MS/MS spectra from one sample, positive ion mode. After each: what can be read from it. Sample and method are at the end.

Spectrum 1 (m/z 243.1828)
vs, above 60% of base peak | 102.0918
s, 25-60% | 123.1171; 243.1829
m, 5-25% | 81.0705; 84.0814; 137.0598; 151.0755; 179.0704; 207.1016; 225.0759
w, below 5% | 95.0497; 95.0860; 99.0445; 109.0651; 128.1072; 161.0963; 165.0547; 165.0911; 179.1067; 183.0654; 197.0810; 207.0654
Fragments with one fitting formula: 123.1171 C9H15+, 102.0918 C5H12NO+, 84.0814 C5H10N+, 81.0705 C6H9+. Retention 2.8 min.

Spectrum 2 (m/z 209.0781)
vs, above 60% of base peak | 209.0788 [precursor]
s, 25-60% | 191.0340
m, 5-25% | 93.0704 [C7H9+]; 107.0496 [C7H7O+]; 107.0859 [C8H11+]; 121.0651 [C8H9O+ (CH5NaO3 lost)]; 123.0807; 135.0806; 149.0599 [C9H9O2+ (H5NaO2 lost)]; 149.0963; 163.0754; 167.0704 [C9H11O3+ (H3NaO lost)]; 181.0858; 191.0700; 191.1068
w, below 5% | 79.0549 [C6H7+]; 81.0707 [C6H9+]; 83.0498 [C5H7O+]; 91.0548 [C7H7+]; 95.0497 [C6H7O+]; 99.0446 [C5H7O2+]; 105.0703 [C8H9+]; 109.0652 [C7H9O+]; 111.0445 [C6H7O2+ (C3H7NaO2 lost)]; 117.0701 [C9H9+ (H5NaO4 lost)]; 119.0859; 121.1014; 131.0856; 135.0445 [C8H7O2+ (CH7NaO2 lost)]; 139.0757 [C8H11O2+ (CH3NaO2 lost)]; 145.0650; 145.1011; 151.0756 [C9H11O2+ (H3NaO2 lost)]; 163.0394; 163.1119; 173.0234
Likely formula C9H14O4 ([M+Na]+, ion C9H14NaO4+). This scan alone may not settle the call. Retention 2.9 min.

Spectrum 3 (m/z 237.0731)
vs, above 60% of base peak | 237.0736 [precursor]
m, 5-25% | 87.0447 [C4H7O2+]; 177.0909; 191.0700; 191.1065; 193.0840 [C9H14NaO3+ (CO2 lost)]; 219.1012
w, below 5% | 93.0704 [C7H9+]; 95.0498 [C6H7O+]; 99.0445 [C5H7O2+]; 105.0704 [C8H9+]; 107.0861 [C8H11+]; 109.0651 [C7H9O+]; 119.0858 [C9H11+]; 121.0651 [C8H9O+]; 123.0807; 131.0858; 133.0287 [C8H5O2+]; 135.0807; 137.0597 [C8H9O2+]; 145.1013; 147.0805; 149.0599 [C9H9O2+ (CH5NaO3 lost)]; 149.0963; 159.0807; 163.0755 [C10H11O2+ (H3NaO3 lost)]; 163.1117; 173.0961; 177.0546 [C10H9O3+ (H5NaO2 lost)]; 179.0693 [C8H12NaO3+ (C2H2O2 lost)]; 201.0185; 201.0909; 202.0789; 219.0288; 219.0641 [C10H12NaO4+ (H2O lost)]; 219.1364
Likely formula C10H14O5 ([M+Na]+, ion C10H14NaO5+). Retention 3.0 min.

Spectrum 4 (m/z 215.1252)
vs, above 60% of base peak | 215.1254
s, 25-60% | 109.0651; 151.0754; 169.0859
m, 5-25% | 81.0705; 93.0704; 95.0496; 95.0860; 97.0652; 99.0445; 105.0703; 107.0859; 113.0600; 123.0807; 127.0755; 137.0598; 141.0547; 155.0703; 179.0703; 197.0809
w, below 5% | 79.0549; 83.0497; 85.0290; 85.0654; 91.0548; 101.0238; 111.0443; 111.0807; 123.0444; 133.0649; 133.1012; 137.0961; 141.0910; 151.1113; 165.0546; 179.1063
Best ion formula, uncertain: C9H20NaO4+. Another ion of the same compound would help confirm this. Retention 3.1 min.

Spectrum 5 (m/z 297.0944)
vs, above 60% of base peak | 297.0948 [precursor]
m, 5-25% | 251.0894 [C11H16NaO5+ (CH2O2 lost)]; 279.0848 [C12H16NaO6+ (H2O lost)]; 279.1212
w, below 5% | 89.0603 [C4H9O2+]; 93.0704 [C7H9+]; 95.0500 [C6H7O+]; 99.0444 [C5H7O2+]; 109.0651 [C7H9O+]; 111.0443 [C6H7O2+]; 121.0649 [C8H9O+]; 137.0595 [C8H9O2+]; 139.0374 [C5H8NaO3+]; 149.0596 [C9H9O2+]; 153.0538; 163.0748; 165.0531 [C7H10NaO3+]; 169.0477 [C6H10NaO4+]; 175.0763 [C11H11O2+]; 177.0909 [C11H13O2+]; 179.0686 [C8H12NaO3+]; 181.0479 [C7H10NaO4+]; 191.0701 [C11H11O3+]; 191.1068; 193.0844 [C9H14NaO3+]; 195.0633 [C8H12NaO4+]; 205.0853; 207.1001 [C10H16NaO3+ (C2H2O4 lost)]; 219.0662 [C12H11O4+ (H7NaO3 lost)]; 219.1017; 233.0800 [C11H14NaO4+ (CH2O2 + H2O lost)]; 233.1176; 235.0946 [C11H16NaO4+ (CH2O3 lost)]; 237.0744 [C10H14NaO5+ (C2H4O2 lost)]; 253.1050 [C11H18NaO5+ (CO2 lost)]; 261.1116
Likely formula C12H18O7 ([M+Na]+, ion C12H18NaO7+). Retention 3.1 min.

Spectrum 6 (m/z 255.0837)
vs, above 60% of base peak | 255.0846 [precursor]
s, 25-60% | 237.1124
m, 5-25% | 93.0704 [C7H9+]; 95.0497 [C6H7O+]; 97.0653 [C6H9O+]; 99.0445 [C5H7O2+]; 105.0703 [C8H9+]; 107.0860 [C8H11+]; 109.0652 [C7H9O+]; 111.0444 [C6H7O2+]; 121.0652 [C8H9O+]; 121.1014; 125.0599 [C7H9O2+]; 135.0806; 137.0597 [C8H9O2+]; 139.0756 [C8H11O2+]; 149.0598 [C9H9O2+]; 149.0962; 151.0753 [C9H11O2+]; 153.0544 [C8H9O3+]; 163.0754 [C10H11O2+ (H5NaO4 lost)]; 167.0703 [C9H11O3+ (CH5NaO3 lost)]; 173.0962; 177.0549 [C10H9O3+ (H7NaO3 lost)]; 177.0911; 179.0701 [C10H11O3+ (H5NaO3 lost)]; 191.0704; 191.1068; 193.0850 [C9H14NaO3+ (CH2O3 lost)]; 195.0651 [C10H11O4+ (H5NaO2 lost)]; 195.1017; 209.0806; 209.1172; 219.0666; 219.1015; 237.0749 [C10H14NaO5+ (H2O lost)]
Best ion formula, uncertain: C10H16NaO6+. Retention 3.2 min.

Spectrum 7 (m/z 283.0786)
vs, above 60% of base peak | 283.0796 [precursor]
m, 5-25% | 99.0445 [C5H7O2+]; 119.0494 [C8H7O+]; 139.0370 [C5H8NaO3+]; 141.0159 [C4H6NaO4+]; 165.0527 [C7H10NaO3+]; 177.0910; 179.0688 [C8H12NaO3+]; 205.0862; 219.1017; 237.1120; 247.0964; 265.1065
w, below 5% | 89.0603 [C4H9O2+]; 95.0496 [C6H7O+]; 109.0652 [C7H9O+]; 111.0444 [C6H7O2+]; 121.0650 [C8H9O+]; 123.0806; 135.0807; 137.0599 [C8H9O2+]; 149.0599 [C9H9O2+]; 151.0750 [C9H11O2+]; 153.0541 [C8H9O3+]; 159.0809; 163.0753 [C10H11O2+]; 167.0702 [C9H11O3+]; 191.1068; 195.0636 [C8H12NaO4+ (C3H4O3 lost)]; 197.0423 [C7H10NaO5+ (C4H6O2 lost)]; 201.0913; 221.1148; 223.0587 [C9H12NaO5+ (C2H4O2 lost)]; 223.0957; 265.0704; 265.1434
Likely formula C11H16O7 ([M+Na]+, ion C11H16NaO7+). Retention 3.3 min.

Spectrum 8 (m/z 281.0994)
vs, above 60% of base peak | 281.1001 [precursor]
m, 5-25% | 263.0900 [C12H16NaO5+ (H2O lost)]
w, below 5% | 81.0704 [C6H9+]; 87.0448 [C4H7O2+]; 95.0499 [C6H7O+]; 99.0446 [C5H7O2+]; 105.0701 [C8H9+]; 109.0651 [C7H9O+]; 111.0445 [C6H7O2+]; 123.0807; 135.0804; 137.0598 [C8H9O2+]; 139.0374 [C5H8NaO3+]; 147.0803 [C10H11O+]; 151.0751 [C9H11O2+]; 161.0968 [C11H13O+]; 163.0750 [C10H11O2+]; 165.0540; 165.0908 [C10H13O2+]; 175.0748; 175.1120; 177.0902; 179.0696; 189.0908 [C12H13O2+ (H5NaO4 lost)]; 193.0852; 203.1066; 217.0372; 217.0860; 217.1221; 219.0997 [C11H16NaO3+ (CH2O3 lost)]; 221.0799 [C10H14NaO4+ (C2H4O2 lost)]; 223.0947 [C10H16NaO4+ (C2H2O2 lost)]; 235.0958; 237.1095 [C11H18NaO4+ (CO2 lost)]; 245.1172; 263.1277
Likely formula C12H18O6 ([M+Na]+, ion C12H18NaO6+). Retention 3.3 min.

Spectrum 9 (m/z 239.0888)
vs, above 60% of base peak | 239.0896 [precursor]
m, 5-25% | 95.0496 [C6H7O+]; 99.0446 [C5H7O2+]; 109.0652 [C7H9O+]; 119.0858 [C9H11+]; 123.0806; 147.0805 [C10H11O+ (H5NaO4 lost)]; 151.0755 [C9H11O2+ (CH5NaO3 lost)]; 161.0961; 165.0911 [C10H13O2+ (H3NaO3 lost)]; 175.0754; 175.1118; 179.0703 [C10H11O3+ (H5NaO2 lost)]; 179.1066; 193.0857; 203.1065; 221.0808; 221.1165
w, below 5% | 93.0704 [C7H9+]; 95.0860 [C7H11+]; 97.0653 [C6H9O+]; 105.0703 [C8H9+]; 107.0859 [C8H11+]; 111.0444 [C6H7O2+]; 121.0650 [C8H9O+]; 125.0598 [C7H9O2+]; 133.0649 [C9H9O+]; 133.1012; 135.0806; 137.0597 [C8H9O2+]; 149.0961; 161.0597 [C10H9O2+ (H7NaO3 lost)]; 163.0752 [C10H11O2+ (H5NaO3 lost)]; 181.0851; 193.1224; 203.0703
Best ion formula, uncertain: C10H16NaO5+. Retention 3.3 min.

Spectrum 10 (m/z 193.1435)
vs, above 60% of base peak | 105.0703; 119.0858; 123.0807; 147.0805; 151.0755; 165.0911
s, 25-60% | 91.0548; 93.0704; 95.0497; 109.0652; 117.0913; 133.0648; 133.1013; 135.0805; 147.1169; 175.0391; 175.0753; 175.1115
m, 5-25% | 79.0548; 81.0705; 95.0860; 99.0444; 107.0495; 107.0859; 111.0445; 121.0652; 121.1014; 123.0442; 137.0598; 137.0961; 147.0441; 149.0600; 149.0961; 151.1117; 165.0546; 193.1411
Composition C9H21O4+; not identified further. This scan alone may not settle the call. Retention 3.4 min.

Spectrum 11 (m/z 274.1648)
vs, above 60% of base peak | 274.1647 [precursor]
s, 25-60% | 239.0913
m, 5-25% | 81.0705 [C6H9+]; 99.0445 [C5H7O2+]; 100.0761; 123.1171 [C9H15+]; 151.0754; 156.1384 [C9H18NO+]; 179.0704 [C10H11O3+ (C3H13NO2 lost)]; 193.0861 [C11H13O3+ (C2H11NO2 lost)]; 197.0809 [C10H13O4+ (C3H11NO lost)]; 211.0965 [C11H15O4+ (C2H9NO lost)]; 221.0812; 221.1168; 239.1277 [C13H19O4+ (H2O + NH3 lost)]; 257.1019
w, below 5% | 95.0497 [C6H7O+]; 97.0654 [C6H9O+]; 109.0652 [C7H9O+]; 111.0444 [C6H7O2+]; 113.0600 [C6H9O2+]; 123.0807; 125.0598 [C7H9O2+]; 135.0804; 137.0598 [C8H9O2+]; 141.0548 [C7H9O3+]; 147.0803 [C10H11O+]; 161.0960 [C11H13O+]; 165.0911 [C10H13O2+]; 169.0856 [C9H13O3+]; 175.0755 [C11H11O2+ (C2H13NO3 lost)]; 175.1118 [C12H15O+ (CH9NO4 lost)]; 179.1064 [C11H15O2+ (C2H9NO3 lost)]; 193.1225 [C12H17O2+ (CH7NO3 lost)]; 203.1067 [C13H15O2+ (H9NO3 lost)]; 257.1378
Best ion formula, uncertain: C13H24NO5+. Retention 3.4 min.

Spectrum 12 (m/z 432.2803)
vs, above 60% of base peak | 89.0603 [C4H9O2+ from *CCOCCO]; 133.0861
m, 5-25% | 87.0446 [C4H7O2+]; 177.1123 [C8H17O4+ from *CCOCCOCCOCCO]; 415.2543 [C18H39O10+ (NH3 lost)]
w, below 5% | 221.1380
Likely Nonaethylene glycol, OCCOCCOCCOCCOCCOCCOCCOCCOCCO (C18H38O10, [M+NH4]+). Likely class: Organooxygen compounds. Retention 3.4 min.
Candidates for C18H38O10 [M+NH4]+, with the chance of each: Nonaethylene glycol, OCCOCCOCCOCCOCCOCCOCCOCCOCCO: 88%; something else: 12%

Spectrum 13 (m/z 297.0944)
vs, above 60% of base peak | 297.0959 [precursor]
m, 5-25% | 237.0740 [C10H14NaO5+ (C2H4O2 lost)]; 279.0858 [C12H16NaO6+ (H2O lost)]; 279.1224
w, below 5% | 89.0603 [C4H9O2+]; 95.0496 [C6H7O+]; 99.0445 [C5H7O2+]; 109.0652 [C7H9O+]; 111.0444 [C6H7O2+]; 121.0649 [C8H9O+]; 125.0599 [C7H9O2+]; 139.0373 [C5H8NaO3+]; 139.0755 [C8H11O2+]; 149.0597 [C9H9O2+]; 151.0752 [C9H11O2+]; 153.0539; 163.0748; 165.0537 [C7H10NaO3+]; 177.0914 [C11H13O2+]; 179.0690 [C8H12NaO3+]; 181.0477 [C7H10NaO4+]; 191.0701 [C11H11O3+]; 191.1064; 193.0845 [C9H14NaO3+]; 205.0857 [C12H13O3+ (H5NaO4 lost)]; 207.1002 [C10H16NaO3+ (C2H2O4 lost)]; 209.0792 [C9H14NaO4+ (C3H4O3 lost)]; 215.1066; 219.1015; 233.0809; 233.1170; 235.0949 [C11H16NaO4+ (CH2O3 lost)]; 235.1314; 251.0912; 253.1051 [C11H18NaO5+ (CO2 lost)]; 261.1131
Likely formula C12H18O7 ([M+Na]+, ion C12H18NaO7+). Retention 3.5 min.

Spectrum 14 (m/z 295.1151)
vs, above 60% of base peak | 295.1156 [precursor]
m, 5-25% | 233.1149 [C12H18NaO3+ (CH2O3 lost)]; 277.1051 [C13H18NaO5+ (H2O lost)]
w, below 5% | 85.0291 [C4H5O2+]; 95.0498 [C6H7O+]; 97.0651 [C6H9O+]; 99.0446 [C5H7O2+]; 109.0655 [C7H9O+]; 111.0444 [C6H7O2+]; 113.0599 [C6H9O2+]; 121.0651 [C8H9O+]; 125.0595 [C7H9O2+]; 135.0806; 137.0597 [C8H9O2+]; 139.0755 [C8H11O2+]; 141.0544 [C7H9O3+]; 161.0961 [C11H13O+]; 165.0535 [C7H10NaO3+]; 175.0757 [C11H11O2+]; 179.0693 [C8H12NaO3+]; 181.0481 [C7H10NaO4+]; 189.0908 [C12H13O2+]; 191.0688 [C9H12NaO3+]; 193.0844 [C9H14NaO3+]; 203.1071 [C13H15O2+ (H5NaO4 lost)]; 207.0999 [C10H16NaO3+ (C3H4O3 lost)]; 217.0856 [C13H13O3+ (H7NaO3 lost)]; 231.1015; 235.0954 [C11H16NaO4+ (C2H4O2 lost)]; 237.0740 [C10H14NaO5+ (C3H6O lost)]; 249.1108 [C12H18NaO4+ (CH2O2 lost)]; 251.0891 [C11H16NaO5+ (C2H4O lost)]; 251.1261 [C12H20NaO4+ (CO2 lost)]; 259.0965; 277.0711; 277.1429
Likely formula C13H20O6 ([M+Na]+, ion C13H20NaO6+). Retention 3.5 min.

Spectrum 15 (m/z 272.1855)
vs, above 60% of base peak | 272.1857 [precursor]
s, 25-60% | 123.1171 [C9H15+]
m, 5-25% | 81.0705 [C6H9+]; 84.0814 [C5H10N+]; 115.0393 [C5H7O3+]; 140.1434 [C9H18N+]; 219.1017; 237.1121; 255.1229
w, below 5% | 95.0497 [C6H7O+]; 95.0861 [C7H11+]; 99.0445 [C5H7O2+]; 107.0860 [C8H11+]; 111.0446 [C6H7O2+]; 125.0598 [C7H9O2+]; 127.0756 [C7H11O2+]; 133.0499 [C5H9O4+]; 135.0806; 137.0597 [C8H9O2+]; 149.0961; 151.0754; 167.0701; 173.0965 [C12H13O+ (C2H13NO3 lost)]; 177.0551; 177.0912 [C11H13O2+ (C3H13NO2 lost)]; 179.0705; 191.0710; 191.1067 [C12H15O2+ (C2H11NO2 lost)]; 195.0645; 195.1018 [C11H15O3+ (C3H11NO lost)]; 201.0903; 209.0804; 209.1170 [C12H17O3+ (C2H9NO lost)]; 237.0765; 254.1104; 255.0865
Likely formula C14H25NO4 ([M+H]+, ion C14H26NO4+). This scan alone may not settle the call. Retention 3.5 min.
Candidates for C14H25NO4 [M+H]+, with the chance of each: CC1(C)CC(OC(=O)CCCC(=O)O)CC(C)(C)N1: 8%; COC(=O)CCC(=O)OC1CC(C)(C)NC(C)(C)C1: 5%; something else: 87%

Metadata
Organism listed for the study: Lingulodinium
Mass spectrometer: Q Exactive
Material: sea spray aerosol (PPL extracted)
Setting: coastal pier, red tide bloom
Method: positive mode
Project: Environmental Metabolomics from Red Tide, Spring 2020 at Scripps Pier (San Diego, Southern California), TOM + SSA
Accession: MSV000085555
